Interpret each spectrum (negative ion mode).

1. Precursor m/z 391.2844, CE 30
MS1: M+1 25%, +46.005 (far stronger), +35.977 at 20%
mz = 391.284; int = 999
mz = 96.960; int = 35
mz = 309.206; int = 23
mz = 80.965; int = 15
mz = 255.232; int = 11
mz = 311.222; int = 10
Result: Composition C24H39O4-; not identified further. This scan alone may not settle the call. RT = 291 s

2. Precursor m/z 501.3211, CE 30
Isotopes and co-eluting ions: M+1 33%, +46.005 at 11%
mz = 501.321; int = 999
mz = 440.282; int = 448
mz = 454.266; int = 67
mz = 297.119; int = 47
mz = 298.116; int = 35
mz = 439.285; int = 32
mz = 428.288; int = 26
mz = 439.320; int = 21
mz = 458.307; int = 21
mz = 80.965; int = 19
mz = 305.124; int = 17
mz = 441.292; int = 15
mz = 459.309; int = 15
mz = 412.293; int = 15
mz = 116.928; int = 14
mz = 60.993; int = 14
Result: Best ion formula, uncertain: C30H45O6-. This scan alone may not settle the call. RT = 291 s

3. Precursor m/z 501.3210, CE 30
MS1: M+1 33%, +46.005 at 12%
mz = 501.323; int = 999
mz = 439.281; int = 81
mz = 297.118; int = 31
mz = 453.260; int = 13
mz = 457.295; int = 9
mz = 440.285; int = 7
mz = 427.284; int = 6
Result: Best ion formula, uncertain: C30H45O6-. This scan alone may not settle the call. RT = 289 s

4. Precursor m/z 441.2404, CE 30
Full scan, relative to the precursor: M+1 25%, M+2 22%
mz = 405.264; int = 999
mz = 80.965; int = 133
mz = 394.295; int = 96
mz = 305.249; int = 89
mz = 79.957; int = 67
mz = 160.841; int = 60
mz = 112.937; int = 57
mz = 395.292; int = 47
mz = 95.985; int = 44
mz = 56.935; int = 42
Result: Likely formula C24H38O5 ([M+Cl]-, ion C24H38ClO5-). RT = 291 s.
Structure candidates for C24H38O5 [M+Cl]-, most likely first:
- 3-Dehydrocholic acid, CC(CCC(=O)O)C1CCC2C3C(O)CC4CC(=O)CCC4(C)C3CC(O)C12C 0.20
- none of these 0.80
Assigned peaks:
- 305.249 C20H33O2-
- 405.264 C24H37O5-

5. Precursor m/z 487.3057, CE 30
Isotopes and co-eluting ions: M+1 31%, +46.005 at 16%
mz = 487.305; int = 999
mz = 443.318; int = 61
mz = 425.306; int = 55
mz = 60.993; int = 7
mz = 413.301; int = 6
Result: Likely formula C29H44O6 ([M-H]-, ion C29H43O6-). RT = 288 s.
Assigned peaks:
- 60.993 CHO3-
- 425.306 C28H41O3-
- 487.305 C29H43O6- (precursor)

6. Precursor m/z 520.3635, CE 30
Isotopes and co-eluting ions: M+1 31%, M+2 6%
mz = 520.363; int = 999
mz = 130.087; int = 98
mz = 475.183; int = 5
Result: Likely formula C30H51NO6 ([M-H]-, ion C30H50NO6-). Likely class: Steroids and steroid derivatives. This scan alone may not settle the call. RT = 288 s.
Structure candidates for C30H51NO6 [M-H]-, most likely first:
- Leucocholic acid, CC(C)CC(NC(=O)CCC(C)C1CCC2C3C(O)CC4CC(O)CCC4(C)C3CC(O)C12C)C(=O)O 0.16
- CC(C)CC(NC(=O)CCC(C)C1CCC2C3C(O)C(O)C4CC(O)CCC4(C)C3CCC12C)C(=O)O (in silico) 0.04
- CC(CCC(=O)NCCCCCC(=O)O)C1CCC2C3C(O)CC4CC(O)CCC4(C)C3CC(O)C12C 0.03
- Ile-CA, CCC(C)C(NC(=O)CCC(C)C1CCC2C3C(O)CC4CC(O)CCC4(C)C3CC(O)C12C)C(=O)O 0.03
- none of these 0.74
Assigned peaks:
- 130.087 C6H12NO2-
- 520.363 C30H50NO6- (precursor)

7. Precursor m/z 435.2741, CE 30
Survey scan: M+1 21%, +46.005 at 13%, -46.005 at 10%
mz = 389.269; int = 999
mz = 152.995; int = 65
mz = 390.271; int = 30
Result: Composition C25H39O6-; not identified further. Likely class: Steroids and steroid derivatives. This scan alone may not settle the call. RT = 293 s.
Assigned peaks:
- 389.269 C24H37O4-

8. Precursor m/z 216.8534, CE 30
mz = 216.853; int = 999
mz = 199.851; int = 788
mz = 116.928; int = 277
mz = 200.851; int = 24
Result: Reads as inorganic or metal-containing ion. RT = 288 s

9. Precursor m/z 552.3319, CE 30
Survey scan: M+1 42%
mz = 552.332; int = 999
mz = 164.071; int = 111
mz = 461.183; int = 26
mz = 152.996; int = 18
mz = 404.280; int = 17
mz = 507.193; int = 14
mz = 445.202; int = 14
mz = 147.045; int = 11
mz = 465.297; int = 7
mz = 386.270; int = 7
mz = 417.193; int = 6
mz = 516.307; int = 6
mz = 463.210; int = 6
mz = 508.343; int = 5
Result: Best ion formula, uncertain: C33H46NO6-. This ion alone may not settle the call. RT = 290 s.
Assigned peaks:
- 147.045 C9H7O2-
- 164.071 C9H10NO2-
- 386.270 C24H36NO3-
- 404.280 C24H38NO4-
- 508.343 C32H46NO4-
- 552.332 C33H46NO6- (precursor)

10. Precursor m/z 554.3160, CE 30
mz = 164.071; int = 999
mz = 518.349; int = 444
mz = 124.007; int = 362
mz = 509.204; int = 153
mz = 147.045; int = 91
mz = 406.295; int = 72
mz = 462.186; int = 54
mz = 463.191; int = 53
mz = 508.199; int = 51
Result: Likely formula C29H49NO7S ([M-H]-, ion C29H48NO7S-). This scan alone may not settle the call. The spectrum may be mixed. RT = 290 s.
Assigned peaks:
- 124.007 C2H6NO3S-
- 147.045 C9H7O2-
- 164.071 C9H10NO2-
- 406.295 C24H40NO4-

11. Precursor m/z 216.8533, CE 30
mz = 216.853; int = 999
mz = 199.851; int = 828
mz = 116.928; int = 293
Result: Reads as inorganic or metal-containing ion. RT = 292 s

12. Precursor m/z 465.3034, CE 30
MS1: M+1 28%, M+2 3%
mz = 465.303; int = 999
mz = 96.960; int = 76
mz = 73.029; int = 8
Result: [M-H]- of C27H46O4S; probably cholesterol sulfate, CC(C)CCCC(C)C1CCC2C3CC=C4CC(OS(=O)(=O)O)CCC4(C)C3CCC12C or a near isomer. Likely class: Steroids and steroid derivatives. RT = 291 s.
Structure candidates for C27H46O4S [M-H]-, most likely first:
- cholesterol sulfate, CC(C)CCCC(C)C1CCC2C3CC=C4CC(OS(=O)(=O)O)CCC4(C)C3CCC12C 0.42
- CC(CCC(C)(C)C)C1CCC2C3CC=C4CC(OS(=O)(=O)O)CCC4(C)C3CCC12C 0.04
- CC(C)CCCC(C)C1CC2C3CC=C4CC(OS(=O)(=O)O)CCC4(C)C3CCC2(C)C1 0.03
- CC(C)CCCC(C)C1CCC2C3CC=C4CCCC(OS(=O)(=O)O)C4(C)C3CCC12C 0.03
- none of these 0.48
Assigned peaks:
- 73.029 C3H5O2-
- 96.960 HO4S-
- 465.303 C27H45O4S- (precursor)

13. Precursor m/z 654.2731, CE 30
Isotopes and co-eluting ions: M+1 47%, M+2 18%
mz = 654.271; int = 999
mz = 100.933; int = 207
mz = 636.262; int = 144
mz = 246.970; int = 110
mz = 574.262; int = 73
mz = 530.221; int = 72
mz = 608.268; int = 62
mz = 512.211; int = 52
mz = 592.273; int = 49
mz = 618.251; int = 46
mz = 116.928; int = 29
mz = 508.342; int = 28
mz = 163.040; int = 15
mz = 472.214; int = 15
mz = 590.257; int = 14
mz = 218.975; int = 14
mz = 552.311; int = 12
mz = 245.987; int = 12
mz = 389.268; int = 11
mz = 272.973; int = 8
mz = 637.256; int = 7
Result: Precursor loses H2O to 636.262, 2 H2O to 618.251, CH2O2 to 608.268. RT = 289 s

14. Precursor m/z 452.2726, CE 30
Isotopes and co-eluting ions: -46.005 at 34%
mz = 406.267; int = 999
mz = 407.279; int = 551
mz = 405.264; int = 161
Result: Composition C25H39O7-; not identified further. The selected precursor is its M+1 isotope peak. RT = 291 s

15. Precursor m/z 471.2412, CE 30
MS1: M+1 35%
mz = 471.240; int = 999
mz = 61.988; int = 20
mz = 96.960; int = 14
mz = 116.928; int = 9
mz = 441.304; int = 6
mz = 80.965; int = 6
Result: Composition C24H39O7S-; not identified further. This scan alone may not settle the call. RT = 291 s

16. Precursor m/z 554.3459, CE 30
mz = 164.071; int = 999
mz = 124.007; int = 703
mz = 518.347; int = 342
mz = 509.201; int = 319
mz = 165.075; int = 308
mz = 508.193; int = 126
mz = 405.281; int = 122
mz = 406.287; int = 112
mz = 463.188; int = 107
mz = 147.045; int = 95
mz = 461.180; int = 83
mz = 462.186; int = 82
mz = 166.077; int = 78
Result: Composition C33H48NO6-; not identified further. This scan alone may not settle the call. The spectrum may be mixed. RT = 291 s

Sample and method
Source: Mus musculus
Instrument: Thermo Orbitrap Exploris 120
Study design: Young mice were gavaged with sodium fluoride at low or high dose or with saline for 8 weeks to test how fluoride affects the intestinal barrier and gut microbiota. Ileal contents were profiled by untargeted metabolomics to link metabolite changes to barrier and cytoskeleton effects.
Material: ileal contents
Treatment: sodium fluoride (gavage)
Dose: 12 mg/kg
Extract: 80% methanol-water
Time: 8 weeks
Strain: C57BL/6J
Study: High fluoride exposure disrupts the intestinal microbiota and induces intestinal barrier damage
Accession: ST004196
